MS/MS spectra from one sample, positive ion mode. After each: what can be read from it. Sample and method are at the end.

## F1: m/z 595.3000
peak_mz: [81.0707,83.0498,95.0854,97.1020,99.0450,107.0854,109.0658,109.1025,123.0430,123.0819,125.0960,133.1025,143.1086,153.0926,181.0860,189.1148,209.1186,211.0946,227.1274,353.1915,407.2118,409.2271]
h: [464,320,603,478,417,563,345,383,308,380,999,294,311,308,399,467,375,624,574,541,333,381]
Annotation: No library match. No formula scored well. By mass alone: 109.0658 C7H9O+, 107.0854 C8H11+, 99.0450 C5H7O2+, 97.1020 C7H13+, 95.0854 C7H11+, 83.0498 C5H7O+, 81.0707 C6H9+. Eluted at 4.8 min.

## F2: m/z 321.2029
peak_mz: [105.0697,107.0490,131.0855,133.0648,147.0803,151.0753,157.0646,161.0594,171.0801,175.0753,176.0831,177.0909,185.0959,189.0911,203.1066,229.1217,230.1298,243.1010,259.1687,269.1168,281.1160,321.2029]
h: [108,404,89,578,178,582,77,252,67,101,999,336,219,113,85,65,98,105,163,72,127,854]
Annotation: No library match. No formula scored well. By mass alone: 105.0697 C8H9+. Eluted at 4.8 min.

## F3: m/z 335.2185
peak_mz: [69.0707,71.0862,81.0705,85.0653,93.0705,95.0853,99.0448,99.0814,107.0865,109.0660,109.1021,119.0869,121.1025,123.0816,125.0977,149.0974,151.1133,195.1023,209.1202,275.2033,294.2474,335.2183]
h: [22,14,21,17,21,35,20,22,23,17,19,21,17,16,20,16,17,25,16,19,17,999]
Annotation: A weak lead: FA 18:2;O2, C18H32O4, [M+Na]+. Eluted at 4.8 min.
Annotated peaks: 335.2183 C18H32NaO4+ (precursor) | 195.1023 C11H15O3+ (C7H17NaO lost) | 109.1021 C8H13+ | 107.0865 C8H11+ | 99.0814 C6H11O+ | 99.0448 C5H7O2+ | 95.0853 C7H11+ | 93.0705 C7H9+ | 85.0653 C5H9O+ | 81.0705 C6H9+ | 71.0862 C5H11+ | 69.0707 C5H9+

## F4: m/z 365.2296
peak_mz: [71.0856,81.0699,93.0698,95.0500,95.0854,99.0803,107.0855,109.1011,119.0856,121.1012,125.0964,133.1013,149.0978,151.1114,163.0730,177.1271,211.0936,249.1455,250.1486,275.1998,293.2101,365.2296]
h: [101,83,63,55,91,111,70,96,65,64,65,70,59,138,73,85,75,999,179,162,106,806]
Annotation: Tentative composition C21H33O5+. The call may need more than this one scan. Eluted at 4.8 min.

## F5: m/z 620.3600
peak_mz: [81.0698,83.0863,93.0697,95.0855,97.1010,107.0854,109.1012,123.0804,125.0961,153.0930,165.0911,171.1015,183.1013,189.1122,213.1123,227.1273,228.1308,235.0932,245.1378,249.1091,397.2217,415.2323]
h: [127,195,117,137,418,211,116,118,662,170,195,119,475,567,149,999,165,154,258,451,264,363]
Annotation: Tentative composition C30H54NO12+. Eluted at 4.9 min.
Annotated peaks: 415.2323 C21H35O8+ | 397.2217 C21H33O7+ | 245.1378 C12H21O5+ | 227.1273 C12H19O4+ | 213.1123 C11H17O4+ | 189.1122 C9H17O4+ | 183.1013 C10H15O3+ | 171.1015 C9H15O3+ | 165.0911 C10H13O2+ | 109.1012 C8H13+ | 107.0854 C8H11+ | 97.1010 C7H13+ | 95.0855 C7H11+ | 93.0697 C7H9+ | 83.0863 C6H11+ | 81.0698 C6H9+

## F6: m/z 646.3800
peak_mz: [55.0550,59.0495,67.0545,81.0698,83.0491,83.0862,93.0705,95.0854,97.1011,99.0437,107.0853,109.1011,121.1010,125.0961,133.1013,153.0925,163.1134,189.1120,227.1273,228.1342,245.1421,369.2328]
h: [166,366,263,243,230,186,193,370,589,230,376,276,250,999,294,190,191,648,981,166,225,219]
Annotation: Tentative composition C32H56NO12+. Another ion of the same compound would help confirm this. Eluted at 4.9 min.
Annotated peaks: 245.1421 C15H19NO2+• | 227.1273 C12H19O4+ | 189.1120 C9H17O4+ | 133.1013 C10H13+ | 121.1010 C9H13+ | 109.1011 C8H13+ | 107.0853 C8H11+ | 99.0437 C5H7O2+ | 97.1011 C7H13+ | 95.0854 C7H11+ | 93.0705 C7H9+ | 83.0862 C6H11+ | 83.0491 C5H7O+ | 81.0698 C6H9+ | 67.0545 C5H7+ | 59.0495 C3H7O+ | 55.0550 C4H7+

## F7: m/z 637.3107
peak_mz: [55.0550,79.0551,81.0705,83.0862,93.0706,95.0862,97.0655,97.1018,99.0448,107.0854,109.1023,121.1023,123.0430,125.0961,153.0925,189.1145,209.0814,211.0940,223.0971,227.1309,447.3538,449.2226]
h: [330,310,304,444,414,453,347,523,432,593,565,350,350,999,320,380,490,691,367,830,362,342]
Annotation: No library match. No formula scored well. By mass alone: 109.1023 C8H13+, 107.0854 C8H11+, 99.0448 C5H7O2+, 97.1018 C7H13+, 97.0655 C6H9O+, 95.0862 C7H11+, 93.0706 C7H9+, 83.0862 C6H11+, 81.0705 C6H9+, 79.0551 C6H7+, 55.0550 C4H7+. Eluted at 4.9 min.

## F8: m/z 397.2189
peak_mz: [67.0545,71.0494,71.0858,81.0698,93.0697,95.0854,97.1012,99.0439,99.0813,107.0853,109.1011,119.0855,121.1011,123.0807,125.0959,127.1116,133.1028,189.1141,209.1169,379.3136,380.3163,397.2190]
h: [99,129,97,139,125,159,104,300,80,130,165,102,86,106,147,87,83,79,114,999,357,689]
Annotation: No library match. No formula scored well. By mass alone: 121.1011 C9H13+, 119.0855 C9H11+, 109.1011 C8H13+, 107.0853 C8H11+, 99.0813 C6H11O+, 97.1012 C7H13+, 95.0854 C7H11+, 93.0697 C7H9+, 81.0698 C6H9+, 71.0858 C5H11+, 67.0545 C5H7+. Eluted at 4.9 min.

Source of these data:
Organism: Homo sapiens
MS platform: Q Exactive
Preparation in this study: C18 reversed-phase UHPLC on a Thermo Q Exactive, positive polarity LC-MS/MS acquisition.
Sample: material: feces; method: C18 RP-UHPLC, positive mode, Q Exactive
Data set: ONR HumanStudy
